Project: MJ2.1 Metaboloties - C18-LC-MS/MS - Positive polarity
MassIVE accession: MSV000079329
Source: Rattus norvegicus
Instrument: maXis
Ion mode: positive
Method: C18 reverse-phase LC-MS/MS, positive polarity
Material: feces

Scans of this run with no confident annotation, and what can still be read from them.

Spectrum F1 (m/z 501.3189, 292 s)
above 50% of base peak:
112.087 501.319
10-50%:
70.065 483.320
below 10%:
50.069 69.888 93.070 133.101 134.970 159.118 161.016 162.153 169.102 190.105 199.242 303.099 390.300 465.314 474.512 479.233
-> By mass alone: 159.118 C12H15+, 112.087 C5H10N3+, 70.065 C4H8N+.

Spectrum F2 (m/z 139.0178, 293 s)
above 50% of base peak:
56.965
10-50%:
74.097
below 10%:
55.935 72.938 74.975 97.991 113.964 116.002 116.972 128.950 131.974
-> Reads as inorganic or metal-containing ion.

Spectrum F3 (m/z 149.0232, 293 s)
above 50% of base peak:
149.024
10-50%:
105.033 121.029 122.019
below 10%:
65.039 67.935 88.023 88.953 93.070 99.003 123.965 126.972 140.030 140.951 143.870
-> Composition C8H5O3+; not identified further. A better scan would help confirm this.

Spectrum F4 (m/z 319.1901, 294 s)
above 50% of base peak:
165.091 [C10H13O2+] 273.222
10-50%:
81.070 [C6H9+] 93.070 [C7H9+] 95.086 [C7H11+] 107.086 [C8H11+] 109.102 [C8H13+] 121.102 [C9H13+] 123.117 [C9H15+] 133.101 [C10H13+] 135.117 [C10H15+] 139.112 [C9H15O+] 147.117 [C11H15+] 149.133 [C11H17+] 177.091 [C11H13O2+] 187.148 [C14H19+] 193.123 [C12H17O2+] 203.106 [C13H15O2+] 255.210 283.170 [C19H23O2+ (loss of 2 H2O)] 301.179 [C19H25O3+ (loss of H2O)] 301.215 319.189 [C19H27O4+ precursor]
below 10%:
67.054 [C5H7+] 119.085 [C9H11+] 125.096 [C8H13O+] 145.102 [C11H13+] 149.096 [C10H13O+] 150.136 159.116 [C12H15+] 161.132 [C12H17+] 173.133 [C13H17+] 199.148 [C15H19+] 215.180 [C16H23+] 245.153 [C16H21O2+ (loss of C3H6O2)] 273.149 [C17H21O3+ (loss of C2H6O)]
-> Composition C19H27O4+; not identified further. A better scan would help confirm this.

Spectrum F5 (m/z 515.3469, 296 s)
above 50% of base peak:
497.339 [C30H45N2O4+ (loss of H2O)]
10-50%:
95.086 [C7H11+] 360.139 470.198 478.848
below 10%:
121.102 [C9H13+]
-> Best ion formula, uncertain: C30H47N2O5+. A better scan would help confirm this.

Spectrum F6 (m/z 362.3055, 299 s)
above 50% of base peak:
362.306 [C23H40NO2+ precursor]
10-50%:
58.066 [C3H8N+] 91.054 [C7H7+] 270.243 [C16H32NO2+ (loss of C7H8)]
below 10%:
92.058 271.245
-> Likely C[N+](C)(CCCCCCCCCCCCCC(=O)O)Cc1ccccc1 or a close isomer (C23H40NO2, [M]+). Likely class: Benzene and substituted derivatives.
Chance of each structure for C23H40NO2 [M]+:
  C[N+](C)(CCCCCCCCCCCCCC(=O)O)Cc1ccccc1: 0.77
  not listed: 0.23

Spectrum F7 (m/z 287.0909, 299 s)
above 50% of base peak:
167.034 [C8H7O4+] 287.091 [C16H15O5+ precursor]
10-50%:
147.044 [C9H7O2+]
below 10%:
119.049 [C8H7O+] 148.048 185.045 [C8H9O5+]
-> Likely Sakuranetin, COc1cc(O)c2c(c1)OC(c1ccc(O)cc1)CC2=O (C16H14O5, [M+H]+). Likely class: Flavonoids.
Chance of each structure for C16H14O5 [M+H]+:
  Sakuranetin, COc1cc(O)c2c(c1)OC(c1ccc(O)cc1)CC2=O: 0.74
  not listed: 0.26

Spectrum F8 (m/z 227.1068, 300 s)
above 50% of base peak:
162.008 227.107 [C15H15O2+ precursor]
10-50%:
84.960 91.054 [C7H7+] 102.970 117.070 [C9H9+] 121.065 [C8H9O+] 143.997 149.060 [C9H9O2+ (loss of C6H6)] 163.940 180.018
below 10%:
92.058 103.054 [C8H7+] 105.070 [C8H9+] 107.049 [C7H7O+] 117.980 119.975 120.980 123.044 [C7H7O2+] 124.047 128.951 129.070 [C10H9+ (loss of C5H6O2)] 131.086 [C10H11+ (loss of C5H4O2)] 141.070 [C11H9+ (loss of C4H6O2)] 143.086 [C11H11+ (loss of C4H4O2)] 146.961 161.970 163.965 167.086 [C13H11+ (loss of C2H4O2)] 177.071 [C14H9+ (loss of CH6O2)] 181.100 181.951 194.072 195.081 [C14H11O+ (loss of CH4O)] 196.090 212.084
-> Composition C15H15O2+; not identified further.

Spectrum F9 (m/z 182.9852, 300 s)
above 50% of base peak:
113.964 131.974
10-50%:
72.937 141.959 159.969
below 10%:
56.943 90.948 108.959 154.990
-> Reads as inorganic or metal-containing ion.

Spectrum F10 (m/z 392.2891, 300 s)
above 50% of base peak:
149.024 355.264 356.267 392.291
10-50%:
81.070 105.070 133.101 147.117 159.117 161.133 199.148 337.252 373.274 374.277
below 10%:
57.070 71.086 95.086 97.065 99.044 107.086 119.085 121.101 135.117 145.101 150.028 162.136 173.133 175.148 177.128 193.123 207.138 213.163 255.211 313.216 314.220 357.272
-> Likely formula C24H38O4 ([M+H]+, ion C24H39O4+). Likely class: Steroids and steroid derivatives. What was isolated is the M+1 isotope of that ion.

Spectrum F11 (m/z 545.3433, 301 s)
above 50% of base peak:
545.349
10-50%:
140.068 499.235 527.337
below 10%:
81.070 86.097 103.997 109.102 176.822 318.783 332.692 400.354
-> By mass alone: 109.102 C8H13+, 86.097 C5H12N+, 81.070 C6H9+.

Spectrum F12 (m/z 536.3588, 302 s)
above 50% of base peak:
518.350 [C30H48NO6+ (loss of H2O)] 536.356 [C30H50NO7+ precursor]
10-50%:
146.082 [C6H12NO3+] 390.303 449.257 501.323 [C30H45O6+ (loss of H2O + NH3)]
below 10%:
67.025 92.964 93.069 [C7H9+] 95.086 [C7H11+] 107.086 [C8H11+] 128.070 [C6H10NO2+] 149.994 173.134 467.264 492.226 519.337
-> Best ion formula, uncertain: C30H50NO7+. A better scan would help confirm this.

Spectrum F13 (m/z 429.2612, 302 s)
above 50% of base peak:
429.259 [C24H38NaO5+ precursor]
10-50%:
81.070 [C6H9+] 95.086 [C7H11+] 393.280 411.285
below 10%:
67.055 [C5H7+] 69.070 [C5H9+] 93.070 [C7H9+] 107.086 [C8H11+] 109.101 [C8H13+] 119.086 [C9H11+] 121.065 [C8H9O+] 121.101 [C9H13+] 133.065 [C9H9O+] 135.117 [C10H15+] 145.101 [C11H13+] 147.117 [C11H15+] 149.132 [C11H17+] 157.102 [C12H13+] 159.118 [C12H15+] 161.133 [C12H17+] 173.092 173.133 [C13H17+] 182.020 271.205 365.284 377.118 411.336
-> Likely formula C24H38O5 ([M+Na]+, ion C24H38NaO5+).

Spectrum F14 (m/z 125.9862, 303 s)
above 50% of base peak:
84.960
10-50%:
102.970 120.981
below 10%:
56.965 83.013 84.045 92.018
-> Reads as calcium adduct ion (CaC3H4NO2+).

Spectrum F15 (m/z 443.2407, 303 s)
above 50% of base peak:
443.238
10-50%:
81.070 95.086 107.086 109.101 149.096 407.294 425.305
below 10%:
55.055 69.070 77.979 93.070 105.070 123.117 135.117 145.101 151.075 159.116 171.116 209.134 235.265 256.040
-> By mass alone: 171.116 C13H15+, 159.116 C12H15+, 149.096 C10H13O+, 145.101 C11H13+, 135.117 C10H15+, 123.117 C9H15+, 109.101 C8H13+, 107.086 C8H11+, 105.070 C8H9+, 95.086 C7H11+, 93.070 C7H9+, 81.070 C6H9+, 69.070 C5H9+, 55.055 C4H7+.

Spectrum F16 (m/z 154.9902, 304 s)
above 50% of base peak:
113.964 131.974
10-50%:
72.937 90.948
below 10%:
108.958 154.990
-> Reads as inorganic or metal-containing ion.
